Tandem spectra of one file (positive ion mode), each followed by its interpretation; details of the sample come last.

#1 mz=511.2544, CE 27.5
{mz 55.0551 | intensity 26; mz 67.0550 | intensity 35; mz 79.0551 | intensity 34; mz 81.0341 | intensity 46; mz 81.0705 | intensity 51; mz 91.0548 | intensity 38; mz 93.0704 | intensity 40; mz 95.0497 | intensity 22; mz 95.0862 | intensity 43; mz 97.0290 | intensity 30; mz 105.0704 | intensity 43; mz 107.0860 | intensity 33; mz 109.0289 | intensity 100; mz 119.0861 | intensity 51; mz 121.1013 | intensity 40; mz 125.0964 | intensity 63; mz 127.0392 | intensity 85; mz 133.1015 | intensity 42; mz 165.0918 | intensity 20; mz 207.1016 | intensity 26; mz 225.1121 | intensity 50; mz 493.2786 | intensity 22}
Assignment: Best ion formula, uncertain: C26H39O10+.
Annotated peaks: 225.1121 C12H17O4+; 207.1016 C12H15O3+; 165.0918 C10H13O2+; 133.1015 C10H13+; 127.0392 C6H7O3+; 125.0964 C8H13O+; 121.1013 C9H13+; 119.0861 C9H11+; 109.0289 C6H5O2+; 107.0860 C8H11+; 105.0704 C8H9+; 97.0290 C5H5O2+; 95.0862 C7H11+; 95.0497 C6H7O+; 93.0704 C7H9+; 91.0548 C7H7+; 81.0705 C6H9+; 81.0341 C5H5O+; 79.0551 C6H7+; 67.0550 C5H7+; 55.0551 C4H7+

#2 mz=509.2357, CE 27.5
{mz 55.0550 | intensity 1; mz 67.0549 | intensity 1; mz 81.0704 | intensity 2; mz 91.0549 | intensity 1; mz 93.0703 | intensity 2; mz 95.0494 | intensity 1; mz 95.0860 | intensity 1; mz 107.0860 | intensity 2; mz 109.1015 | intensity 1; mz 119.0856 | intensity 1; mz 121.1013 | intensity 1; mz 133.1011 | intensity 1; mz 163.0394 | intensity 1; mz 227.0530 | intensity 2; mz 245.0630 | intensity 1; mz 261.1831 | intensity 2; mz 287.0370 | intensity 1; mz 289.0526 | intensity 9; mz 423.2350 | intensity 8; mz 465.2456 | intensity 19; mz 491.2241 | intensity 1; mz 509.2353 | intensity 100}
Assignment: Mass differences fit CO2 to 465.2456, C3H2O3 to 423.2350. Formula candidates: C24H38NaO10+, score 0.65. Top candidate: [M+Na]+ of C24H38O10. Assuming C24H38NaO10+: fragment formulas: 465.2456 C23H38NaO8+, 423.2350 C21H36NaO7+, 289.0526 C9H14NaO9+, 287.0370 C9H12NaO9+, 261.1831 C15H26NaO2+, 245.0630 C8H14NaO7+, 227.0530 C8H12NaO6+, 163.0394 C9H7O3+, 133.1011 C10H13+, 121.1013 C9H13+, 119.0856 C9H11+, 109.1015 C8H13+, 107.0860 C8H11+, 95.0860 C7H11+, 95.0494 C6H7O+, 93.0703 C7H9+, 91.0549 C7H7+, 81.0704 C6H9+, 67.0549 C5H7+, 55.0550 C4H7+.

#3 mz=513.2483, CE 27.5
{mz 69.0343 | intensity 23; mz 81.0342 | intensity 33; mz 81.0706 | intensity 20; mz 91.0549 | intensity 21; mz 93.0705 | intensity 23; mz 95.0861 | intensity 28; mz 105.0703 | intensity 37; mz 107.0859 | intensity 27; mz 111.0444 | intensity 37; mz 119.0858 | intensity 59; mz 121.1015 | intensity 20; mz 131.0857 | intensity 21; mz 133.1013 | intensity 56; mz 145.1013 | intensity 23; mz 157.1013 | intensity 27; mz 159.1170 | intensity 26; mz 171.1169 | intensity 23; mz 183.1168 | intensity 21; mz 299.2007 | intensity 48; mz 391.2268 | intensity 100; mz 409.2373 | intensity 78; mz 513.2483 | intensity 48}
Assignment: Best ion formula, uncertain: C29H37O8+.
Annotated peaks: 513.2483 C29H37O8+ (precursor); 409.2373 C26H33O4+; 391.2268 C26H31O3+; 299.2007 C20H27O2+; 183.1168 C14H15+; 171.1169 C13H15+; 159.1170 C12H15+; 157.1013 C12H13+; 145.1013 C11H13+; 133.1013 C10H13+; 131.0857 C10H11+; 121.1015 C9H13+; 119.0858 C9H11+; 111.0444 C6H7O2+; 107.0859 C8H11+; 105.0703 C8H9+; 95.0861 C7H11+; 93.0705 C7H9+; 91.0549 C7H7+; 81.0706 C6H9+; 81.0342 C5H5O+; 69.0343 C4H5O+

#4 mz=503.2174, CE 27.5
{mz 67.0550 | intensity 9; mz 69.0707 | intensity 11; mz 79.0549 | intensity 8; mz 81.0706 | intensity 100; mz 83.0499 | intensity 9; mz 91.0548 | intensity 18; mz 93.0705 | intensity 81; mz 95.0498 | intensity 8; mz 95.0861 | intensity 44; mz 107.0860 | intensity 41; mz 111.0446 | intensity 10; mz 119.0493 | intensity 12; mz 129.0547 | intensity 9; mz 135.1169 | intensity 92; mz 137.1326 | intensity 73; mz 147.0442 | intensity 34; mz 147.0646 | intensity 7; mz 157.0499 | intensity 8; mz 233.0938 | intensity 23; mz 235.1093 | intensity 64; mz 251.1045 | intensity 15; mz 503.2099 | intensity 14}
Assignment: Low-mass fragments fit 157.0499 C7H9O4+, 137.1326 C10H17+, 135.1169 C10H15+, 129.0547 C6H9O3+, 111.0446 C6H7O2+, 107.0860 C8H11+, 95.0861 C7H11+, 95.0498 C6H7O+, 93.0705 C7H9+, 91.0548 C7H7+, 83.0499 C5H7O+, 81.0706 C6H9+, 79.0549 C6H7+, 67.0550 C5H7+. Commonly read as 91.0548 (benzyl or tropylium), though other structures fit.

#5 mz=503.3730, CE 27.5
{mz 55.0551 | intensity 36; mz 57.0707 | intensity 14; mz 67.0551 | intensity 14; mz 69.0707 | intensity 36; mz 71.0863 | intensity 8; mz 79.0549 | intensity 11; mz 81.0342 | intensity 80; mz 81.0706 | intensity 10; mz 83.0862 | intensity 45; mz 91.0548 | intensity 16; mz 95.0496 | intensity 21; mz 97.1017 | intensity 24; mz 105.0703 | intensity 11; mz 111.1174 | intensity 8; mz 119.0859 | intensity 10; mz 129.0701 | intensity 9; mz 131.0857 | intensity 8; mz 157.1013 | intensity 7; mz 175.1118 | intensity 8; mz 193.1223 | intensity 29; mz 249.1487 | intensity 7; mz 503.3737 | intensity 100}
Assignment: Best ion formula, uncertain: C31H51O5+.
Annotated peaks: 503.3737 C31H51O5+ (precursor); 249.1487 C15H21O3+; 193.1223 C12H17O2+; 175.1118 C12H15O+; 157.1013 C12H13+; 131.0857 C10H11+; 129.0701 C10H9+; 119.0859 C9H11+; 111.1174 C8H15+; 105.0703 C8H9+; 97.1017 C7H13+; 95.0496 C6H7O+; 91.0548 C7H7+; 83.0862 C6H11+; 81.0706 C6H9+; 81.0342 C5H5O+; 79.0549 C6H7+; 71.0863 C5H11+; 69.0707 C5H9+; 67.0551 C5H7+; 57.0707 C4H9+; 55.0551 C4H7+

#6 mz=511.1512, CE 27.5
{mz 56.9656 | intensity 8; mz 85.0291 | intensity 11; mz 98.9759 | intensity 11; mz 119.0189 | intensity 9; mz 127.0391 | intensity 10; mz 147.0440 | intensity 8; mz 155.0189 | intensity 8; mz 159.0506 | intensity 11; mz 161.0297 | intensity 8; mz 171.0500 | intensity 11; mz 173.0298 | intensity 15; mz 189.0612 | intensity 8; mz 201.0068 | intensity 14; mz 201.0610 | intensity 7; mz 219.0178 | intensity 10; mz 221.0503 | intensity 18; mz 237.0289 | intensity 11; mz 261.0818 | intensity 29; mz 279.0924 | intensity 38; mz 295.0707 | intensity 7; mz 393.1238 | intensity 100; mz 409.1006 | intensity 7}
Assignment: Low-mass fragments fit 127.0391 C6H7O3+, 85.0291 C4H5O2+. Formula candidates: C24H28N2NaO7S+, score 0.14.

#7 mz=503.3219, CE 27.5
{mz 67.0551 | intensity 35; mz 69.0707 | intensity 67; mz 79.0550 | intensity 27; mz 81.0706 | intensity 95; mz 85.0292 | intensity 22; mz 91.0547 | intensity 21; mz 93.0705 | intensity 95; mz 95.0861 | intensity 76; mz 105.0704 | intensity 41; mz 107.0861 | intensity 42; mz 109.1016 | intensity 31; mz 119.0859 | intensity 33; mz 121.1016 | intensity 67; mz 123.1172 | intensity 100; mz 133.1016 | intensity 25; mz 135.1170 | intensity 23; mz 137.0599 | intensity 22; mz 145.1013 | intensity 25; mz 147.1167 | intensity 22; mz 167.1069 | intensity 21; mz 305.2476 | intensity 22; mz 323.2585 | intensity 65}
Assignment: Mass differences fit C6H12O6 to 323.2585. Formula candidates: C26H47O9+, score 0.74. Top candidate: [M+H]+ of C26H46O9. Assuming C26H47O9+: peaks explained: 323.2585 C20H35O3+, 305.2476 C20H33O2+, 167.1069 C10H15O2+, 147.1167 C11H15+, 145.1013 C11H13+, 137.0599 C8H9O2+, 135.1170 C10H15+, 133.1016 C10H13+, 123.1172 C9H15+, 121.1016 C9H13+, 119.0859 C9H11+, 109.1016 C8H13+, 107.0861 C8H11+, 105.0704 C8H9+, 95.0861 C7H11+, 93.0705 C7H9+, 91.0547 C7H7+, 85.0292 C4H5O2+, 81.0706 C6H9+, 79.0550 C6H7+, 69.0707 C5H9+, 67.0551 C5H7+.

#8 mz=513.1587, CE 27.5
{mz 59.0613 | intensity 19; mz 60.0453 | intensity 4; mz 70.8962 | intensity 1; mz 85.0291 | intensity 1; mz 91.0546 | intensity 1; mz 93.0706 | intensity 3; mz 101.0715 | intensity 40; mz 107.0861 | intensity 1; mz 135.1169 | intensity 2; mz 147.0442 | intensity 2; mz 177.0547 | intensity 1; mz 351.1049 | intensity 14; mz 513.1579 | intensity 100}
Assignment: Low-mass fragments fit 135.1169 C10H15+, 101.0715 C4H9N2O+, 93.0706 C7H9+.

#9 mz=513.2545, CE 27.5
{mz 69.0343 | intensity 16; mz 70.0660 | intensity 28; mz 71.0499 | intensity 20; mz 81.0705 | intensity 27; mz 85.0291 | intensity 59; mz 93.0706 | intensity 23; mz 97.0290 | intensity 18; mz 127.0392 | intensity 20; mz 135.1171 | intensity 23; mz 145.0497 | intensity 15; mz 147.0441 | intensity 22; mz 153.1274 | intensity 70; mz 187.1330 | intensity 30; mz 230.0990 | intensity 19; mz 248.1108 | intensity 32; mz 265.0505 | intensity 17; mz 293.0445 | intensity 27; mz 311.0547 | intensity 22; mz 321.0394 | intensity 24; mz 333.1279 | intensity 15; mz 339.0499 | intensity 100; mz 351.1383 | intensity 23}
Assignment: Low-mass fragments fit 153.1274 C10H17O+, 135.1171 C10H15+, 127.0392 C6H7O3+, 97.0290 C5H5O2+, 93.0706 C7H9+, 85.0291 C4H5O2+, 81.0705 C6H9+, 71.0499 C4H7O+, 69.0343 C4H5O+.

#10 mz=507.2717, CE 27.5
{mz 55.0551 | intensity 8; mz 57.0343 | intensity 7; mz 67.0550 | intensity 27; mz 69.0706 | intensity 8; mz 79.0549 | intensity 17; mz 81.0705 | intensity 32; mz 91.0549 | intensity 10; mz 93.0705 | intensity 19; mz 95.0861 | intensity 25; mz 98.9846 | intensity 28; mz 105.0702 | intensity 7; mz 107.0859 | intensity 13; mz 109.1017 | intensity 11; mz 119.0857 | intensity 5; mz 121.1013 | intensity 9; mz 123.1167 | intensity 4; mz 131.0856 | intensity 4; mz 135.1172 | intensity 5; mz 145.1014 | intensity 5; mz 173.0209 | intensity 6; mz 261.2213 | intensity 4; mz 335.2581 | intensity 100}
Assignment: Probably LPG 18:3, C24H43O9P, as [M+H]+.
Annotated peaks: 335.2581 C21H35O3+; 261.2213 C18H29O+; 173.0209 C3H10O6P+; 145.1014 C11H13+; 135.1172 C10H15+; 131.0856 C10H11+; 121.1013 C9H13+; 119.0857 C9H11+; 109.1017 C8H13+; 107.0859 C8H11+; 105.0702 C8H9+; 98.9846 H4O4P+; 95.0861 C7H11+; 93.0705 C7H9+; 91.0549 C7H7+; 81.0705 C6H9+; 79.0549 C6H7+; 69.0706 C5H9+; 67.0550 C5H7+; 57.0343 C3H5O+; 55.0551 C4H7+

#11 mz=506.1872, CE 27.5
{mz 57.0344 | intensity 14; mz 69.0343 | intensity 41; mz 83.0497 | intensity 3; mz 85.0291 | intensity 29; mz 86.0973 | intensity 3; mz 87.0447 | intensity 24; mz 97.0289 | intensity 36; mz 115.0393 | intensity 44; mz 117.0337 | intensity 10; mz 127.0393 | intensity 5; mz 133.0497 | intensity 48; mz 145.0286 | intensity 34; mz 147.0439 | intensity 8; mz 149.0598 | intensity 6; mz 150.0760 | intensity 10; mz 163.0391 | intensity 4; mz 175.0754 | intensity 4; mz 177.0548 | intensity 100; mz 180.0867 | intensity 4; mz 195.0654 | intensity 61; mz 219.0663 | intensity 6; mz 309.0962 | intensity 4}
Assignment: Likely COc1cc(C=CC(=O)O)ccc1OC1OC(CO)C(O)C(O)C1OC1OCC(O)(CO)C1O or a close isomer (C21H28O13, [M+NH4]+).
Annotated peaks: 219.0663 C12H11O4+; 195.0654 C10H11O4+; 177.0548 C10H9O3+; 175.0754 C11H11O2+; 150.0760 C5H12NO4+; 149.0598 C9H9O2+; 147.0439 C9H7O2+; 145.0286 C9H5O2+; 133.0497 C5H9O4+; 127.0393 C6H7O3+; 117.0337 C8H5O+; 115.0393 C5H7O3+; 97.0289 C5H5O2+; 87.0447 C4H7O2+; 85.0291 C4H5O2+; 69.0343 C4H5O+; 57.0344 C3H5O+
Chance of each structure for C21H28O13 [M+NH4]+: 0.24 COc1cc(C=CC(=O)O)ccc1OC1OC(CO)C(O)C(O)C1OC1OCC(O)(CO)C1O; 0.76 something else

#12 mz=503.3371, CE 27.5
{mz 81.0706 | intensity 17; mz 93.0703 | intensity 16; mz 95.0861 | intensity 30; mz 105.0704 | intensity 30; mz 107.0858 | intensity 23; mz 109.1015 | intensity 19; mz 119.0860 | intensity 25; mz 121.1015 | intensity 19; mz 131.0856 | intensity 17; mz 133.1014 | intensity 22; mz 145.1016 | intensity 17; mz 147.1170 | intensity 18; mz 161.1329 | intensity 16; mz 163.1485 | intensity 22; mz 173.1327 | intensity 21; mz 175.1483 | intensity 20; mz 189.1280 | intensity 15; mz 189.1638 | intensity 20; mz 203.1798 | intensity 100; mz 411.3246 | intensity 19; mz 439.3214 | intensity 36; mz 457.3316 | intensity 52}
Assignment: Likely Medicagenic acid, CC1(C)CCC2(C(=O)O)CCC3(C)C(=CCC4C5(C)CC(O)C(O)C(C)(C(=O)O)C5CCC43C)C2C1 (C30H46O6, [M+H]+). Class: Prenol lipids.
Annotated peaks: 457.3316 C29H45O4+ (loss of CH2O2); 439.3214 C29H43O3+ (loss of CH2O2 + H2O); 203.1798 C15H23+; 189.1638 C14H21+; 189.1280 C13H17O+; 175.1483 C13H19+; 173.1327 C13H17+; 163.1485 C12H19+; 161.1329 C12H17+; 147.1170 C11H15+; 145.1016 C11H13+; 133.1014 C10H13+; 131.0856 C10H11+; 121.1015 C9H13+; 119.0860 C9H11+; 109.1015 C8H13+; 107.0858 C8H11+; 105.0704 C8H9+; 95.0861 C7H11+; 93.0703 C7H9+; 81.0706 C6H9+
Chance of each structure for C30H46O6 [M+H]+: 0.70 Medicagenic acid, CC1(C)CCC2(C(=O)O)CCC3(C)C(=CCC4C5(C)CC(O)C(O)C(C)(C(=O)O)C5CCC43C)C2C1; 0.30 something else

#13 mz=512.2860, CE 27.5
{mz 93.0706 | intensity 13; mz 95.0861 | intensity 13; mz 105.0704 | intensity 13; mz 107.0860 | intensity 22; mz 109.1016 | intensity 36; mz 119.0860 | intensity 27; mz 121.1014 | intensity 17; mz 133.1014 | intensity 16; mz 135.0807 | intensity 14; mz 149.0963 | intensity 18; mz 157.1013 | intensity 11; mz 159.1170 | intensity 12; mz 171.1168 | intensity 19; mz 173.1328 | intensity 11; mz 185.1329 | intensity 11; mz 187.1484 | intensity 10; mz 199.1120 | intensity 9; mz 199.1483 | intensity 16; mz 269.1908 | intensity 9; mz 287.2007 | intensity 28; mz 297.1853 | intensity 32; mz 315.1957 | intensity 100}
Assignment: C26H42NO9+; most likely C26H38O9 as [M+NH4]+. No structure assigned.
Annotated peaks: 315.1957 C20H27O3+; 287.2007 C19H27O2+; 269.1908 C19H25O+; 199.1483 C15H19+; 199.1120 C14H15O+; 187.1484 C14H19+; 185.1329 C14H17+; 173.1328 C13H17+; 171.1168 C13H15+; 159.1170 C12H15+; 157.1013 C12H13+; 149.0963 C10H13O+; 135.0807 C9H11O+; 133.1014 C10H13+; 121.1014 C9H13+; 119.0860 C9H11+; 109.1016 C8H13+; 107.0860 C8H11+; 105.0704 C8H9+; 95.0861 C7H11+; 93.0706 C7H9+

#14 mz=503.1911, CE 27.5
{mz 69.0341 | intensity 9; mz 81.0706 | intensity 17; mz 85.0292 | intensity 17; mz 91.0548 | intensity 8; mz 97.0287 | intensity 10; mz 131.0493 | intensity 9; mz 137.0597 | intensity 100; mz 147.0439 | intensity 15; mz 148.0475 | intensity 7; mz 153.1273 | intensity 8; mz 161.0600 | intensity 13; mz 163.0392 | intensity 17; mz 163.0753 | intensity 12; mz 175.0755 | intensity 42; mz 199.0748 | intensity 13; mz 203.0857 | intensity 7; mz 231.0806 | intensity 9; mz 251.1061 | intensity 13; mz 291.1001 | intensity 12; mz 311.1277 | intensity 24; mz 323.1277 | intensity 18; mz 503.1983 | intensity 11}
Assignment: Tentatively Dehydrodiconiferyl alcohol 4-O-beta-D-glucopyranoside, COc1cc(C2Oc3c(OC)cc(C=CCO)cc3C2CO)ccc1OC1OC(CO)C(O)C(O)C1O or a related isomer (C26H32O11, [M+H-H2O]+).
Annotated peaks: 503.1983 C26H31O10+ (precursor); 323.1277 C20H19O4+; 311.1277 C19H19O4+; 231.0806 C17H11O+; 203.0857 C16H11+; 175.0755 C11H11O2+; 163.0753 C10H11O2+; 163.0392 C9H7O3+; 161.0600 C10H9O2+; 153.1273 C10H17O+; 147.0439 C9H7O2+; 137.0597 C8H9O2+; 131.0493 C9H7O+; 97.0287 C5H5O2+; 91.0548 C7H7+; 85.0292 C4H5O2+; 81.0706 C6H9+; 69.0341 C4H5O+
Chance of each structure for C26H32O11 [M+H-H2O]+: 0.64 Dehydrodiconiferyl alcohol 4-O-beta-D-glucopyranoside, COc1cc(C2Oc3c(OC)cc(C=CCO)cc3C2CO)ccc1OC1OC(CO)C(O)C(O)C1O; 0.04 COc1cc(C2Oc3c(OC)cc(C=CCOC4OC(CO)C(O)C(O)C4O)cc3C2CO)ccc1O; 0.04 COc1cc(C2Oc3c(OC)cc(C=CCO)cc3C2COC2OC(CO)C(O)C(O)C2O)ccc1O; 0.28 something else

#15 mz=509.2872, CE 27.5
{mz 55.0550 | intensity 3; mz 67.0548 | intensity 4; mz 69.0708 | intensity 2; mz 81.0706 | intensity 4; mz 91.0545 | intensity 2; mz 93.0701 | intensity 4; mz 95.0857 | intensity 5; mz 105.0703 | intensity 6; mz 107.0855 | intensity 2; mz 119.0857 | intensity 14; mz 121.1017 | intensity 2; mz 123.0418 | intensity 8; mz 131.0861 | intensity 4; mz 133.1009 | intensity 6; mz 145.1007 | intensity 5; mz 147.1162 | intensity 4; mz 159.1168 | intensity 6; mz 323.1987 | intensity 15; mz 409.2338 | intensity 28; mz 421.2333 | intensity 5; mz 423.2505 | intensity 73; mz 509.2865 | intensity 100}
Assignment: Best ion formula, uncertain: C29H42NaO6+.
Annotated peaks: 509.2865 C29H42NaO6+ (precursor); 423.2505 C25H36NaO4+ (loss of C4H6O2); 323.1987 C20H28NaO2+; 159.1168 C12H15+; 147.1162 C11H15+; 145.1007 C11H13+; 133.1009 C10H13+; 131.0861 C10H11+; 123.0418 C5H8NaO2+; 119.0857 C9H11+; 105.0703 C8H9+; 95.0857 C7H11+; 93.0701 C7H9+; 81.0706 C6H9+; 67.0548 C5H7+

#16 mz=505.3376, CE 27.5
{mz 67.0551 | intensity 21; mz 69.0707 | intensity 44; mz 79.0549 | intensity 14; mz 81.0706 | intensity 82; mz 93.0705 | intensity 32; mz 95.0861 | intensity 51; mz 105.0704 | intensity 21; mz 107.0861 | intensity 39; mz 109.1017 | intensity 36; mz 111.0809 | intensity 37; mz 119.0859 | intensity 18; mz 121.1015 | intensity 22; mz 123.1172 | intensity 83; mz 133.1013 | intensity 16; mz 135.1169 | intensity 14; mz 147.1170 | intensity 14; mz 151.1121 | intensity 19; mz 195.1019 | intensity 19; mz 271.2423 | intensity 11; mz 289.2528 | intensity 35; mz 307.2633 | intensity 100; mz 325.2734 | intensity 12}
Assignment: Formula candidates: C26H49O9+, score 0.65. Top candidate: [M+H]+ of C26H48O9. Assuming C26H49O9+: main product ions: 325.2734 C20H37O3+, 307.2633 C20H35O2+, 271.2423 C20H31+, 195.1019 C11H15O3+, 151.1121 C10H15O+, 147.1170 C11H15+, 135.1169 C10H15+, 133.1013 C10H13+, 123.1172 C9H15+, 121.1015 C9H13+, 119.0859 C9H11+, 111.0809 C7H11O+, 109.1017 C8H13+, 107.0861 C8H11+, 105.0704 C8H9+, 95.0861 C7H11+, 93.0705 C7H9+, 81.0706 C6H9+, 79.0549 C6H7+, 69.0707 C5H9+, 67.0551 C5H7+.

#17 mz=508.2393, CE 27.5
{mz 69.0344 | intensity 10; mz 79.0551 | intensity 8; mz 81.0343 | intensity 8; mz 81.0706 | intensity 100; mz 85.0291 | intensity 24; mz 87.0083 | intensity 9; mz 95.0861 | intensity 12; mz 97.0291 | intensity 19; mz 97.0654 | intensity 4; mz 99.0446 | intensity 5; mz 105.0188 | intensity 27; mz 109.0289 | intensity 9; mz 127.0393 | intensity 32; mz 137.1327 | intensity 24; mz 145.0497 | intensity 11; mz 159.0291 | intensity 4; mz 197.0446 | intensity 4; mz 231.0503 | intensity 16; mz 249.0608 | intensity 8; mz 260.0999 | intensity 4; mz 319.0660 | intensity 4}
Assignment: C22H38NO12+; most likely C22H34O12 as [M+NH4]+. No structure assigned.
Annotated peaks: 319.0660 C12H15O10+; 249.0608 C9H13O8+; 231.0503 C9H11O7+; 197.0446 C9H9O5+; 145.0497 C6H9O4+; 137.1327 C10H17+; 127.0393 C6H7O3+; 109.0289 C6H5O2+; 105.0188 C3H5O4+; 99.0446 C5H7O2+; 97.0291 C5H5O2+; 95.0861 C7H11+; 87.0083 C3H3O3+; 85.0291 C4H5O2+; 81.0706 C6H9+; 81.0343 C5H5O+; 79.0551 C6H7+; 69.0344 C4H5O+

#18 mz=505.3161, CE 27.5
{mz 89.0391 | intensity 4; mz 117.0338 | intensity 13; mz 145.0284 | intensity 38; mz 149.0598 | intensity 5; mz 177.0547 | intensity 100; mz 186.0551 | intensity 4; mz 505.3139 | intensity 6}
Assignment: Best ion formula, uncertain: C29H45O7+.
Annotated peaks: 505.3139 C29H45O7+ (precursor); 177.0547 C10H9O3+; 149.0598 C9H9O2+; 145.0284 C9H5O2+; 117.0338 C8H5O+; 89.0391 C7H5+
Chance of each structure: 0.06 COc1cc(C=CC(=O)OCCCCCCCCCCCCCCC2C(=O)OC(C)C2O)ccc1O as [M+H]+ (in silico); 0.06 COc1cc(C=CC(=O)OCCCCCCCCCCCCCCCC(=O)OC(CO)CO)ccc1O as [M+H-H2O]+; 0.88 something else

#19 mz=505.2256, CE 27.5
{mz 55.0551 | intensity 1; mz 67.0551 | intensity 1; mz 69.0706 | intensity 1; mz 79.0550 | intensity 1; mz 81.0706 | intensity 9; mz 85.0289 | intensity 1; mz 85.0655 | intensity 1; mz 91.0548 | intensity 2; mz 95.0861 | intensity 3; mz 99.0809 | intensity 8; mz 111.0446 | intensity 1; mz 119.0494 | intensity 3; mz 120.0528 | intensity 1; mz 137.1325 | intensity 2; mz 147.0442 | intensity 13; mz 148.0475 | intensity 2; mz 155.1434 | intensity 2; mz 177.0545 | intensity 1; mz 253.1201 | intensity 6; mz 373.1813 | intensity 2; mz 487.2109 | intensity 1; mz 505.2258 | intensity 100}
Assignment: Low-mass fragments fit 155.1434 C10H19O+, 137.1325 C10H17+, 111.0446 C6H7O2+, 99.0809 C6H11O+, 95.0861 C7H11+, 91.0548 C7H7+, 85.0289 C4H5O2+, 81.0706 C6H9+, 69.0706 C5H9+. Commonly read as 91.0548 (benzyl or tropylium), though other structures fit.

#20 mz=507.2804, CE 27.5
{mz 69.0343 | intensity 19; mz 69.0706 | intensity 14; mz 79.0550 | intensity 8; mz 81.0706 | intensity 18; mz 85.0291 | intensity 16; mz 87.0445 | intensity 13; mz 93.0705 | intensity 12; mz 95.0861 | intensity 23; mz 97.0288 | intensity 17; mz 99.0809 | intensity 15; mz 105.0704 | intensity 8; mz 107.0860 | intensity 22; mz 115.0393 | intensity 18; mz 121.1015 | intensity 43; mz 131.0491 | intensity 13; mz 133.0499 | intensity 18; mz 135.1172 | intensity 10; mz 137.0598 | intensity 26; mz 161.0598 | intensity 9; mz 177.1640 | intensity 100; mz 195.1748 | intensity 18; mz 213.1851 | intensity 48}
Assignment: C24H43O11+; most likely C24H42O11 as [M+H]+. No structure assigned.
Annotated peaks: 213.1851 C13H25O2+; 195.1748 C13H23O+; 177.1640 C13H21+; 161.0598 C10H9O2+; 137.0598 C8H9O2+; 135.1172 C10H15+; 133.0499 C5H9O4+; 131.0491 C9H7O+; 121.1015 C9H13+; 115.0393 C5H7O3+; 107.0860 C8H11+; 105.0704 C8H9+; 99.0809 C6H11O+; 97.0288 C5H5O2+; 95.0861 C7H11+; 93.0705 C7H9+; 87.0445 C4H7O2+; 85.0291 C4H5O2+; 81.0706 C6H9+; 79.0550 C6H7+; 69.0706 C5H9+; 69.0343 C4H5O+

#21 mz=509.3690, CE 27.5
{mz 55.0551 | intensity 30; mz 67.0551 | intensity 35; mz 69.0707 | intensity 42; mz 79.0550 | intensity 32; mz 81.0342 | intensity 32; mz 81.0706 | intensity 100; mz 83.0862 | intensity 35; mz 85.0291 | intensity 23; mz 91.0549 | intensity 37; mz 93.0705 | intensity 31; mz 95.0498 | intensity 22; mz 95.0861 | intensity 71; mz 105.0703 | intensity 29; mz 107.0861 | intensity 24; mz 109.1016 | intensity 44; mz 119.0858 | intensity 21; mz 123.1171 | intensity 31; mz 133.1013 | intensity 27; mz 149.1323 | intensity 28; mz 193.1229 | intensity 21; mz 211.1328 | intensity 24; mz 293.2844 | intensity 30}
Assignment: Best ion formula, uncertain: C26H53O9+.
Annotated peaks: 211.1328 C12H19O3+; 193.1229 C12H17O2+; 149.1323 C11H17+; 133.1013 C10H13+; 123.1171 C9H15+; 119.0858 C9H11+; 109.1016 C8H13+; 107.0861 C8H11+; 105.0703 C8H9+; 95.0861 C7H11+; 95.0498 C6H7O+; 93.0705 C7H9+; 91.0549 C7H7+; 85.0291 C4H5O2+; 83.0862 C6H11+; 81.0706 C6H9+; 81.0342 C5H5O+; 79.0550 C6H7+; 69.0707 C5H9+; 67.0551 C5H7+; 55.0551 C4H7+

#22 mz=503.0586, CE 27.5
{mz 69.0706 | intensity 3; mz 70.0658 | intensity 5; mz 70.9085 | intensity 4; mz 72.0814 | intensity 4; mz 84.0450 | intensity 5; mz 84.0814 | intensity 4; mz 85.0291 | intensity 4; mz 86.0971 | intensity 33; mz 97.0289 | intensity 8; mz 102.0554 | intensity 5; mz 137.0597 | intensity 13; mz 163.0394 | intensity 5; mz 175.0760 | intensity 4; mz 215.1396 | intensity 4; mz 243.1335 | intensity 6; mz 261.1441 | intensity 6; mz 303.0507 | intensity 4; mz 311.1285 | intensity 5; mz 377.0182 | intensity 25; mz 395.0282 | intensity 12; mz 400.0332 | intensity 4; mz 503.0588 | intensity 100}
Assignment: Low-mass fragments fit 102.0554 C4H8NO2+, 97.0289 C5H5O2+, 86.0971 C5H12N+, 85.0291 C4H5O2+, 84.0814 C5H10N+, 84.0450 C4H6NO+, 72.0814 C4H10N+, 70.0658 C4H8N+, 69.0706 C5H9+. Commonly read as 86.0971 (leucine or isoleucine immonium), 70.0658 (proline immonium), though other structures fit.

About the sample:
Species named by the depositors: Solidago canadensis
MS platform: Q Exactive
Dataset: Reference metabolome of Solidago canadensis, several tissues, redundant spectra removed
